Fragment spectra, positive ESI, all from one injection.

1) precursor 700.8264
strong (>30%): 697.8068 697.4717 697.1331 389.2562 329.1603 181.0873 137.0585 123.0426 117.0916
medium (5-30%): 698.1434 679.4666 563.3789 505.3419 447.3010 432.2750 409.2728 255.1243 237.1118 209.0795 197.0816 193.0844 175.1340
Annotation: Low-mass fragments fit 117.0916 C6H13O2+. No confident formula. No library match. It comes off at 599 s.

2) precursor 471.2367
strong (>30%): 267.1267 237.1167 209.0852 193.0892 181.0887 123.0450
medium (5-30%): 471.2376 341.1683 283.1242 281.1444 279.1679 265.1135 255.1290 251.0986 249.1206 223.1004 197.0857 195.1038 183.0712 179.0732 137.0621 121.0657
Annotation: Low-mass fragments fit 121.0657 C8H9O+. No confident formula. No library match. It comes off at 705 s.

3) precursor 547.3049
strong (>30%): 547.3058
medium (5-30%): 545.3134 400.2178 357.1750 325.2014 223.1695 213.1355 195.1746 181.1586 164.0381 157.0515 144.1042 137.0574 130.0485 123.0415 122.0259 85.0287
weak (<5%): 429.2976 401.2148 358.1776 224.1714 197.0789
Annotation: Low-mass fragments fit 85.0287 C4H5O2+. No confident formula. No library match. It comes off at 286 s.

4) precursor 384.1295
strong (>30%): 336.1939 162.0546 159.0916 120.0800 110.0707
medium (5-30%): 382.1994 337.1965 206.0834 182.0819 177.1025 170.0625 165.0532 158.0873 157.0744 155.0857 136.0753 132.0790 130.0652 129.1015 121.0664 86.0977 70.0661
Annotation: Low-mass fragments fit 155.0857 C12H11+, 130.0652 C9H8N+, 70.0661 C4H8N+. Possible markers: 130.0652 (indole methylene). No confident formula. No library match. It comes off at 181 s.

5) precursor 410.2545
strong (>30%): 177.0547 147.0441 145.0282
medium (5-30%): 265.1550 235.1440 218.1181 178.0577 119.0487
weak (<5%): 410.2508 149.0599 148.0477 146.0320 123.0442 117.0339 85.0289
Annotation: Ion formula probably C22H36NO6+. It comes off at 250 s.
Annotated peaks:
- 410.2508 C22H36NO6+ precursor
- 218.1181 C13H16NO2+ loss of C9H20O4
- 177.0547 C10H9O3+
- 149.0599 C9H9O2+
- 147.0441 C9H7O2+
- 145.0282 C9H5O2+
- 119.0487 C8H7O+
- 117.0339 C8H5O+
- 85.0289 C4H5O2+
Candidates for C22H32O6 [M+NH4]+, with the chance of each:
- 0.15 COc1cc(C=CC(=O)OCCCCCCCCCCCC(=O)O)ccc1O (in silico)
- 0.85 not listed

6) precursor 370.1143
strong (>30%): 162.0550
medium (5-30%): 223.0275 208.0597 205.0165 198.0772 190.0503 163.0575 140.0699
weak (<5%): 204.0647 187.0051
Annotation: Ion formula probably C16H20NO9+. It comes off at 136 s.
Annotated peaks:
- 208.0597 C10H10NO4+ loss of C6H10O5
- 204.0647 C11H10NO3+ loss of C5H10O6
- 198.0772 C9H12NO4+ loss of C7H8O5
- 190.0503 C10H8NO3+ loss of C6H12O6
- 162.0550 C9H8NO2+
- 140.0699 C7H10NO2+

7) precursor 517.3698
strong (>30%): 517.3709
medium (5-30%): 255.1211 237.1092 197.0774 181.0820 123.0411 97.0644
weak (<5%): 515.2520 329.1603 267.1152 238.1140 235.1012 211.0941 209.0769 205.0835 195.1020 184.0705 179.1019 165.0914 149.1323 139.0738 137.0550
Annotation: Low-mass fragments fit 149.1323 C11H17+. No confident formula. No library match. It comes off at 441 s.

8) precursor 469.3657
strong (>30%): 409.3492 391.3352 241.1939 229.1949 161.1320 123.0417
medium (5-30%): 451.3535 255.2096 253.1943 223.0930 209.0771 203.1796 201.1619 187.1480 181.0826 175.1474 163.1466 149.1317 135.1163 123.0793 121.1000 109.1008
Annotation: Ion C31H49O3+, likely [M+H]+ of C31H48O3; structure open. Likely class: Prenol lipids. It comes off at 484 s.
Annotated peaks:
- 451.3535 C31H47O2+ loss of H2O
- 409.3492 C29H45O+ loss of C2H4O2
- 391.3352 C29H43+ loss of C2H6O3
- 255.2096 C19H27+
- 253.1943 C19H25+
- 241.1939 C18H25+
- 229.1949 C17H25+
- 203.1796 C15H23+
- 187.1480 C14H19+
- 175.1474 C13H19+
- 161.1320 C12H17+
- 149.1317 C11H17+
- 135.1163 C10H15+
- 123.0793 C8H11O+
- 121.1000 C9H13+
- 109.1008 C8H13+

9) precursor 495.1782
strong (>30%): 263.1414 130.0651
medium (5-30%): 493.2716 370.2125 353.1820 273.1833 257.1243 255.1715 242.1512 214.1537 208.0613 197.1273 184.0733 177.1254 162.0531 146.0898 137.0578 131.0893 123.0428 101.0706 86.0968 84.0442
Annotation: Low-mass fragments fit 130.0651 C9H8N+, 101.0706 C4H9N2O+, 86.0968 C5H12N+, 84.0442 C4H6NO+. Possible markers: 130.0651 (indole methylene). No confident formula. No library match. It comes off at 260 s.

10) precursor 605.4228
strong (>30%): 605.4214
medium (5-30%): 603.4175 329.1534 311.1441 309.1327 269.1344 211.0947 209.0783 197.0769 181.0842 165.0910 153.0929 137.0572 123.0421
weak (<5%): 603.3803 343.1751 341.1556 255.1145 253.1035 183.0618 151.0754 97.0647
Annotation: Tentatively Polidocanol, CCCCCCCCCCCCOCCOCCOCCOCCOCCOCCOCCOCCOCCO or a related isomer (C30H62O10, [M+Na]+). Another ion of the same compound would help confirm this. It comes off at 440 s.
Annotated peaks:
- 605.4214 C30H62NaO10+ precursor
- 165.0910 C10H13O2+
- 151.0754 C9H11O2+
- 97.0647 C6H9O+

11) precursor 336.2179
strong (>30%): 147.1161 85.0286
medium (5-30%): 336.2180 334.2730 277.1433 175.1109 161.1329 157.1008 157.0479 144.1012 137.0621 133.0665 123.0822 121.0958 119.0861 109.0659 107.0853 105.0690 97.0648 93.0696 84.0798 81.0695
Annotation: A weak lead: CAR 12:4, C19H29NO4, [M+H]+. It comes off at 263 s.
Annotated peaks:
- 336.2180 C19H30NO4+ precursor
- 277.1433 C16H21O4+ loss of C3H9N
- 175.1109 C12H15O+ loss of C7H15NO3
- 161.1329 C12H17+ loss of C7H13NO4
- 157.1008 C12H13+ loss of C7H17NO4
- 147.1161 C11H15+ loss of C8H15NO4
- 144.1012 C7H14NO2+ loss of C12H16O2
- 119.0861 C9H11+
- 109.0659 C7H9O+
- 107.0853 C8H11+
- 105.0690 C8H9+
- 97.0648 C6H9O+
- 93.0696 C7H9+
- 85.0286 C4H5O2+
- 84.0798 C5H10N+
- 81.0695 C6H9+

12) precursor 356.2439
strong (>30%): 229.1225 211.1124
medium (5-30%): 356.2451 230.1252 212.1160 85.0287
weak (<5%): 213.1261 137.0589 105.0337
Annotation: Ion formula probably C19H34NO5+. Another ion of the same compound would help confirm this. Some main peaks are unassigned, so the spectrum may be mixed. It comes off at 241 s.

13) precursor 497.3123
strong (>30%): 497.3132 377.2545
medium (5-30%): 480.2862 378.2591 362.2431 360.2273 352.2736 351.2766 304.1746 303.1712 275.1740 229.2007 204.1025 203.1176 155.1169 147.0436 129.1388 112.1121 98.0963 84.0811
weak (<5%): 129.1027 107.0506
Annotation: Ion C28H41N4O4+, likely [M+H]+ of C28H40N4O4; structure open. It comes off at 170 s.
Annotated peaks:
- 497.3132 C28H41N4O4+ precursor
- 480.2862 C28H38N3O4+ loss of NH3
- 377.2545 C20H33N4O3+ loss of C8H8O
- 362.2431 C20H32N3O3+ loss of C8H9NO
- 360.2273 C20H30N3O3+ loss of C8H11NO
- 352.2736 C23H34N3+ loss of C5H7NO4
- 303.1712 C17H23N2O3+ loss of C11H18N2O
- 275.1740 C16H23N2O2+
- 229.2007 C11H25N4O+
- 204.1025 C12H14NO2+
- 203.1176 C12H15N2O+
- 155.1169 C8H15N2O+
- 147.0436 C9H7O2+
- 129.1388 C7H17N2+
- 129.1027 C6H13N2O+
- 112.1121 C7H14N+
- 98.0963 C6H12N+
- 84.0811 C5H10N+
Candidates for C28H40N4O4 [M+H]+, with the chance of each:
- 0.20 O=C1CC(c2ccc(O)cc2)NCCCNCCCCN(C(=O)CCc2ccc(O)cc2)CCCN1 (in silico)
- 0.80 not listed

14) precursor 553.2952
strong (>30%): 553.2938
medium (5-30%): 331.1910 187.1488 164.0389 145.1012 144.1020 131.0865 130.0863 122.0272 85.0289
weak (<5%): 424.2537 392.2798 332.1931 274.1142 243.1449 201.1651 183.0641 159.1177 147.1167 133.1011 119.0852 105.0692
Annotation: Neutral losses: C5H7NO3 to 424.2537. Low-mass fragments fit 159.1177 C12H15+, 147.1167 C11H15+, 145.1012 C11H13+, 133.1011 C10H13+, 131.0865 C10H11+, 119.0852 C9H11+, 85.0289 C4H5O2+. No confident formula. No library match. It comes off at 304 s.

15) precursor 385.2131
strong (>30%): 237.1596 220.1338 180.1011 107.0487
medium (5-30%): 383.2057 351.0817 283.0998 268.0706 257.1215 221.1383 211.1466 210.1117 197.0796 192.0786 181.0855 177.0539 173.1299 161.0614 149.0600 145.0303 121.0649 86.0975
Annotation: Ion formula probably C22H29N2O4+. It comes off at 224 s.
Annotated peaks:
- 237.1596 C13H21N2O2+ loss of C9H8O2
- 220.1338 C13H18NO2+ loss of C9H11NO2
- 211.1466 C16H19+ loss of C6H10N2O4
- 210.1117 C11H16NO3+ loss of C11H13NO
- 197.0796 C10H13O4+ loss of C12H16N2
- 192.0786 C11H12O3+•
- 181.0855 C10H13O3+
- 180.1011 C10H14NO2+
- 177.0539 C10H9O3+
- 149.0600 C9H9O2+
- 121.0649 C8H9O+
- 107.0487 C7H7O+
- 86.0975 C5H12N+

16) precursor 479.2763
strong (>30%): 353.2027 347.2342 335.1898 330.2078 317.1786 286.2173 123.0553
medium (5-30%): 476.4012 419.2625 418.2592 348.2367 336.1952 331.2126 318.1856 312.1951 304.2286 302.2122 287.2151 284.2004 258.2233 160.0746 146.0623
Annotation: Neutral losses: C5H8O4 to 347.2342. No confident formula. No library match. It comes off at 311 s.

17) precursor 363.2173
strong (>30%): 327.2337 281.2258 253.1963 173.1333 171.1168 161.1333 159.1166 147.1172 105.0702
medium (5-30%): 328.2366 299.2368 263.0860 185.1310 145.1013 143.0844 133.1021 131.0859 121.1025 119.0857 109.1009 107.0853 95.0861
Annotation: Low-mass fragments fit 173.1333 C13H17+, 171.1168 C13H15+, 161.1333 C12H17+, 159.1166 C12H15+, 147.1172 C11H15+, 145.1013 C11H13+, 133.1021 C10H13+, 131.0859 C10H11+, 119.0857 C9H11+, 109.1009 C8H13+, 107.0853 C8H11+, 105.0702 C8H9+, 95.0861 C7H11+. No confident formula. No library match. It comes off at 271 s.

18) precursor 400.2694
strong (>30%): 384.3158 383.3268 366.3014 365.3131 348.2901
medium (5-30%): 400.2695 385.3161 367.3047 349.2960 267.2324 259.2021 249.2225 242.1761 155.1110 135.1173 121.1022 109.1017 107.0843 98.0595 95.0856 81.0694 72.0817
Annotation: The ion is C21H38NO6+. A better scan would help confirm this. Some main peaks are unassigned, so the spectrum may be mixed. It comes off at 277 s.

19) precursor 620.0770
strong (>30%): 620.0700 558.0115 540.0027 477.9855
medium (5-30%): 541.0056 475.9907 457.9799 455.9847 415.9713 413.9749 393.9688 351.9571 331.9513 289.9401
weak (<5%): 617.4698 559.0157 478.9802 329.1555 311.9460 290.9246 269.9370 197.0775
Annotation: Likely inorganic or metal-containing ion. It comes off at 546 s.

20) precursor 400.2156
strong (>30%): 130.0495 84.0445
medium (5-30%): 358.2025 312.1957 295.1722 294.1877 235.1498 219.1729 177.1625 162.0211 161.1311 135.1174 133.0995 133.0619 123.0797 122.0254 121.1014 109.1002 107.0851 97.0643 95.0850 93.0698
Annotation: Candidate ion formulas, none certain: C20H34NO5S+ (score 0.70, explains 92%). Under C20H34NO5S+: fragments: 358.2025 C18H32NO4S+, 312.1957 C20H26NO2+, 295.1722 C17H27O2S+, 294.1877 C17H28NOS+, 235.1498 C15H23S+, 219.1729 C15H23O+, 177.1625 C13H21+, 162.0211 C5H8NO3S+, 161.1311 C12H17+, 135.1174 C10H15+, 130.0495 C5H8NO3+, 123.0797 C8H11O+, 121.1014 C9H13+, 109.1002 C8H13+, 107.0851 C8H11+, 97.0643 C6H9O+, 95.0850 C7H11+, 93.0698 C7H9+, 84.0445 C4H6NO+. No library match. It comes off at 366 s.

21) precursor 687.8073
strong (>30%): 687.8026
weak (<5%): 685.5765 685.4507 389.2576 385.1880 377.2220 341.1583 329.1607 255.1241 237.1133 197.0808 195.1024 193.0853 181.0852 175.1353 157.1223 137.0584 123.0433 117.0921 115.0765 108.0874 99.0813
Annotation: Low-mass fragments fit 117.0921 C6H13O2+, 115.0765 C6H11O2+, 99.0813 C6H11O+. No confident formula. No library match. It comes off at 597 s.

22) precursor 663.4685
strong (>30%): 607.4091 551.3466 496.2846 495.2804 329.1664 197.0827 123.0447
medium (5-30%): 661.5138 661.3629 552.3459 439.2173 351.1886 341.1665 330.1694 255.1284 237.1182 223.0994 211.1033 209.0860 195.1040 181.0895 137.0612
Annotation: Neutral losses: C4H8 to 607.4091. No confident formula. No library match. It comes off at 662 s.

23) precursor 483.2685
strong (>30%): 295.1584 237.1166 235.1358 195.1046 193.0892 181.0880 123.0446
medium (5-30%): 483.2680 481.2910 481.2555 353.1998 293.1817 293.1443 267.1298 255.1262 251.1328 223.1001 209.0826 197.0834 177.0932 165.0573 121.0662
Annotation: No confident formula. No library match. It comes off at 709 s.

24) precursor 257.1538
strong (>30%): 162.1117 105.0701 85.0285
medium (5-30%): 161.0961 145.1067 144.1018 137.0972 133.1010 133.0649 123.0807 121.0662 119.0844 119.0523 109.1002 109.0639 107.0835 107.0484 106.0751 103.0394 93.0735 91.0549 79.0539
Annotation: Low-mass fragments fit 137.0972 C9H13O+, 133.1010 C10H13+, 105.0701 C8H9+, 91.0549 C7H7+, 85.0285 C4H5O2+, 79.0539 C6H7+. Possible markers: 91.0549 (benzyl or tropylium). No confident formula. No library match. It comes off at 285 s.

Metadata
Organism: Mus musculus
Instrument: maXis
Preparation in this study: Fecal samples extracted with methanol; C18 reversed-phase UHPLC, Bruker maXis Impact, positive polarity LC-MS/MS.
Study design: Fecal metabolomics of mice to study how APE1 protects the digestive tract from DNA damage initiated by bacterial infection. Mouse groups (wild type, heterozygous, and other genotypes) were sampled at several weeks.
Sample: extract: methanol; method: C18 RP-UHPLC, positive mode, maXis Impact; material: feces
Title: SEED Mouse Fecal
